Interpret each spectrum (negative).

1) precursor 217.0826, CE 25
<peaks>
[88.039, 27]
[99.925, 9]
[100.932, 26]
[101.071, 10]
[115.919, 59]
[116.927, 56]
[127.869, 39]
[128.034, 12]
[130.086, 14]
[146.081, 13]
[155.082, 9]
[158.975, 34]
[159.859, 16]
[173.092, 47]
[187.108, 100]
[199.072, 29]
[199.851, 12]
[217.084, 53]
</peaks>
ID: Precursor loses CO2 to 173.092. The spectrum may be mixed. Observed at 0.8 min.

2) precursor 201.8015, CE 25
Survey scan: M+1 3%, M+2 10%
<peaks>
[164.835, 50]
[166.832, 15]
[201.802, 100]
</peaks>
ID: Reads as inorganic or metal-containing ion. This scan alone may not settle the call. Observed at 0.8 min.

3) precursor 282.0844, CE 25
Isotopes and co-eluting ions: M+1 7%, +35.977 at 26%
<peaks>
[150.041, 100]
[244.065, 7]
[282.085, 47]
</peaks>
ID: The ion is C10H12N5O5-. This scan alone may not settle the call. Observed at 0.8 min.

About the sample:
Species: Homo sapiens
MS platform: Thermo Q Exactive Orbitrap
Method: negative ion mode
Genotype: STBD1 knockdown (shSTBD1)
Material: renal cancer cells
Medium: DMEM with 10% fetal bovine serum
Strain: RCC4
Extract: methanol-chloroform lipid extraction
Data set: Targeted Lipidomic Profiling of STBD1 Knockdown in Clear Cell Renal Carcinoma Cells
